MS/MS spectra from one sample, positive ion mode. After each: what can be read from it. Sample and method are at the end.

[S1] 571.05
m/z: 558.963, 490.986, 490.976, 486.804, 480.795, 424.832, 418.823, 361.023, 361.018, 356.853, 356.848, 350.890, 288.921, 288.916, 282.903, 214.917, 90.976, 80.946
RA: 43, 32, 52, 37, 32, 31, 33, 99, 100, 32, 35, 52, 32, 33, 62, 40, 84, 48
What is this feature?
Likely inorganic or metal-containing ion. Estimated probability 0.65. Eluted at 1.8 min.

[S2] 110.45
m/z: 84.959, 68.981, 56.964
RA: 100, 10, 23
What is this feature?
Likely inorganic or metal-containing ion. Estimated probability 0.80. Eluted at 1.8 min.

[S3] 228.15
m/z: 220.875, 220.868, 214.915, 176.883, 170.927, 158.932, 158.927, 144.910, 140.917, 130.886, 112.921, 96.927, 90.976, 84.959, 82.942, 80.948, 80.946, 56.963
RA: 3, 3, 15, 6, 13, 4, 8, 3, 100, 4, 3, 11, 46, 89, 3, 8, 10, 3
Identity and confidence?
Likely inorganic or metal-containing ion. Estimated probability 0.80. Eluted at 1.8 min.

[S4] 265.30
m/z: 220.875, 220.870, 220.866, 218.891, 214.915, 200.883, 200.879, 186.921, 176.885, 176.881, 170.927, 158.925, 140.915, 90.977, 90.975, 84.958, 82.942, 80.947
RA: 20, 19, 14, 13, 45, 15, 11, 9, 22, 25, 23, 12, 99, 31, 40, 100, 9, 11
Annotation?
Likely inorganic or metal-containing ion. Estimated probability 0.80. Eluted at 1.8 min.

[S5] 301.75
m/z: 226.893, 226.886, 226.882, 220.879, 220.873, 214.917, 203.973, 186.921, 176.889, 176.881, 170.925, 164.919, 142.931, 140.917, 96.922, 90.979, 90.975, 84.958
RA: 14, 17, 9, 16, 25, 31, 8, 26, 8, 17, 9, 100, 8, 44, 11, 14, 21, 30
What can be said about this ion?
Likely inorganic or metal-containing ion. Estimated probability 0.80. Eluted at 1.8 min.

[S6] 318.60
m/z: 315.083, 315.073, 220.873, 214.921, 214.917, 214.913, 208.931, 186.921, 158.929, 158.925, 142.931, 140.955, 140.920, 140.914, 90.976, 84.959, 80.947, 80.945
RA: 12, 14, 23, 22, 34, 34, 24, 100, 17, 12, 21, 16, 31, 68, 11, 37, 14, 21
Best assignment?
Likely inorganic or metal-containing ion. Estimated probability 0.80. Eluted at 1.8 min.

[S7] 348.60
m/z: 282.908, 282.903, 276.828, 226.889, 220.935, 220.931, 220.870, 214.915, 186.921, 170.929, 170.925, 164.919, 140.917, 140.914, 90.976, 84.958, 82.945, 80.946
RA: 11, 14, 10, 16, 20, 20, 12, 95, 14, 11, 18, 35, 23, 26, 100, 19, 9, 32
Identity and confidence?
Likely inorganic or metal-containing ion. Estimated probability 0.80. Eluted at 1.8 min.

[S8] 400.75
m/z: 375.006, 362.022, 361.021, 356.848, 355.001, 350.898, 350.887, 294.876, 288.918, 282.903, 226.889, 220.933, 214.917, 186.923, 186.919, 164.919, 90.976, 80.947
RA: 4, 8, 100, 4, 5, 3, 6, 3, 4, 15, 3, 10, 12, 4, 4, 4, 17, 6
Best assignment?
Likely inorganic or metal-containing ion. Estimated probability 0.80. Eluted at 1.8 min.

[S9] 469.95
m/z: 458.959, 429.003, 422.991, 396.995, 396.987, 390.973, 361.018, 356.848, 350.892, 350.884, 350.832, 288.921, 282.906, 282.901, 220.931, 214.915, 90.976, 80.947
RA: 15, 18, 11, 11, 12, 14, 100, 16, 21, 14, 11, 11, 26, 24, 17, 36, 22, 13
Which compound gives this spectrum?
Likely inorganic or metal-containing ion. Estimated probability 0.80. Eluted at 1.8 min.

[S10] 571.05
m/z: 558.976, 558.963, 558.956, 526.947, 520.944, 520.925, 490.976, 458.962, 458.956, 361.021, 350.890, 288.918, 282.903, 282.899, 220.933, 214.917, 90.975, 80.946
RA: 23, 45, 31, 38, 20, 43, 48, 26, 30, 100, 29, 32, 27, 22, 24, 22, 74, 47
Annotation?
Likely inorganic or metal-containing ion. Estimated probability 0.65. Eluted at 1.8 min.

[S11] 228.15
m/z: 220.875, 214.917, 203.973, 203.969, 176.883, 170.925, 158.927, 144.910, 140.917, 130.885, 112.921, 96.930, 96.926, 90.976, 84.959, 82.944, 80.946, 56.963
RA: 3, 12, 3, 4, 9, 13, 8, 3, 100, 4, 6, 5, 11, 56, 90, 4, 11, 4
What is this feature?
Likely inorganic or metal-containing ion. Estimated probability 0.80. Eluted at 1.8 min.

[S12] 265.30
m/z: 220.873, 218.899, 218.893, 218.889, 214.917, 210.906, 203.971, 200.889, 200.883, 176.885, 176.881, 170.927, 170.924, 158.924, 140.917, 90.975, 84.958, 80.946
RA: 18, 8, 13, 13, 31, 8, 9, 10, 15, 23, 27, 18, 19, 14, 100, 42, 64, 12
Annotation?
Likely inorganic or metal-containing ion. Estimated probability 0.80. Eluted at 1.8 min.

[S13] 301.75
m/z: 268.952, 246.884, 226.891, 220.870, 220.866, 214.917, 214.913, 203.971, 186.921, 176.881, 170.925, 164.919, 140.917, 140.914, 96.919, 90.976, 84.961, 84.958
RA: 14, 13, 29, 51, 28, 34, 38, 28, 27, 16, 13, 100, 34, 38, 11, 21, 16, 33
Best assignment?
Likely inorganic or metal-containing ion. Estimated probability 0.80. Eluted at 1.8 min.

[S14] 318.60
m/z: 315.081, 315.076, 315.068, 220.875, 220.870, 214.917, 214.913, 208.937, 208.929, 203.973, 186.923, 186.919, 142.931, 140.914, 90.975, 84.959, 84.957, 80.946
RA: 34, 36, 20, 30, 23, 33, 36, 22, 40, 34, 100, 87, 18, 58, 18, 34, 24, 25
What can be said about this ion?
Likely inorganic or metal-containing ion. This scan alone may not settle the call. Estimated probability 0.78. Eluted at 1.8 min.

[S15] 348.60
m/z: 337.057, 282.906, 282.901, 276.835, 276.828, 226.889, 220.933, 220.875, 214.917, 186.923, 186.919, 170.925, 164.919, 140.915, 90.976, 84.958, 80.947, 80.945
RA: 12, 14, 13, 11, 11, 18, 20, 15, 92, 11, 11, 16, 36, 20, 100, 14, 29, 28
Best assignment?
Likely inorganic or metal-containing ion. Estimated probability 0.80. Eluted at 1.8 min.

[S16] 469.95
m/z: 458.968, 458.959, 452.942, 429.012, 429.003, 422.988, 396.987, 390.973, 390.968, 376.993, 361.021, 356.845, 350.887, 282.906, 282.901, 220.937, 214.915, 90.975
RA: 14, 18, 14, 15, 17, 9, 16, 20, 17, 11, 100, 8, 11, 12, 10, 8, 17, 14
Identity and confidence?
Likely inorganic or metal-containing ion. This scan alone may not settle the call. Estimated probability 0.78. Eluted at 1.8 min.

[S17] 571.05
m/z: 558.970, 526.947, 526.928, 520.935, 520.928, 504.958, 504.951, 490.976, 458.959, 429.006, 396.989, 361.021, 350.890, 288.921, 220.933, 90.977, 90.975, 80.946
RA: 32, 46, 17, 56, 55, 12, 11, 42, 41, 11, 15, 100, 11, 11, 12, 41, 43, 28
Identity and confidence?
Likely inorganic or metal-containing ion. Estimated probability 0.80. Eluted at 1.8 min.

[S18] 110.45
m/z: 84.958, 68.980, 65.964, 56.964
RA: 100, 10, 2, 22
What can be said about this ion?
Likely inorganic or metal-containing ion. Estimated probability 0.80. Eluted at 1.8 min.

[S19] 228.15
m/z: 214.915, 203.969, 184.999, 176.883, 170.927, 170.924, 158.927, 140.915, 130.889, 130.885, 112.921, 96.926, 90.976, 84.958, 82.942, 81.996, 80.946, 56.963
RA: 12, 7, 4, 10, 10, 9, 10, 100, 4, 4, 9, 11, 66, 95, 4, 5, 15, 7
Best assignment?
Likely inorganic or metal-containing ion. Estimated probability 0.80. Eluted at 1.8 min.

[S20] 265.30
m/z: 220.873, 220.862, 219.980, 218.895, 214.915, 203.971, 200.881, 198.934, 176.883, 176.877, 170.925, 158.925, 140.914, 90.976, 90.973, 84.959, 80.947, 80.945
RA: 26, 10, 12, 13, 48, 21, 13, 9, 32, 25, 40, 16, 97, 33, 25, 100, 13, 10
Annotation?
Likely inorganic or metal-containing ion. This scan alone may not settle the call. Estimated probability 0.78. Eluted at 1.8 min.

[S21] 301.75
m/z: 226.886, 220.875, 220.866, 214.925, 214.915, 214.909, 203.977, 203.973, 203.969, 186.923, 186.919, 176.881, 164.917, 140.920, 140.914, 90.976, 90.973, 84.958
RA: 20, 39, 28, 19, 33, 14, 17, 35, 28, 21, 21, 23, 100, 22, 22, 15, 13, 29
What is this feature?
Likely inorganic or metal-containing ion. Estimated probability 0.80. Eluted at 1.8 min.

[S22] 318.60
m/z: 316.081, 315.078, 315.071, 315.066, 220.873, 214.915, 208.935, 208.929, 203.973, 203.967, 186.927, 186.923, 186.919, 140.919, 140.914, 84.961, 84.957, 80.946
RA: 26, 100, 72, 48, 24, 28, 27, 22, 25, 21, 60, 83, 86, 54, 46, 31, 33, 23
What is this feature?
Likely inorganic or metal-containing ion. Estimated probability 0.80. Eluted at 1.8 min.

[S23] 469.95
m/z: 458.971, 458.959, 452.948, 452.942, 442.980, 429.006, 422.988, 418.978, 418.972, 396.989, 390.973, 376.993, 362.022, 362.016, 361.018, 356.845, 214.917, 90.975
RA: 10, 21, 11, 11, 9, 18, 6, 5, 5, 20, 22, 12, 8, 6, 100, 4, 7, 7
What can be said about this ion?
Likely inorganic or metal-containing ion. This scan alone may not settle the call. Estimated probability 0.78. Eluted at 1.8 min.

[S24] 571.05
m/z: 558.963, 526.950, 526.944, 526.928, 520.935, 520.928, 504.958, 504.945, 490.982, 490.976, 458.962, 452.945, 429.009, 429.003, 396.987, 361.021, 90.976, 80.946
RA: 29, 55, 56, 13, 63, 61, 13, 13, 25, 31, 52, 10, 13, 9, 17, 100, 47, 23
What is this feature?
Likely inorganic or metal-containing ion. Estimated probability 0.80. Eluted at 1.8 min.

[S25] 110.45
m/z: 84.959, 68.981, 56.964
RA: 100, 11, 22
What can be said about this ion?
Likely inorganic or metal-containing ion. Estimated probability 0.80. Eluted at 1.8 min.

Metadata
Study organism: Water
Preparation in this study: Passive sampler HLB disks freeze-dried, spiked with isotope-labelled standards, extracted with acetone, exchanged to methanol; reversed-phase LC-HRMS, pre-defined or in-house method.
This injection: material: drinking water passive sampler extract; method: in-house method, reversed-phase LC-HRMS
Tags: Network
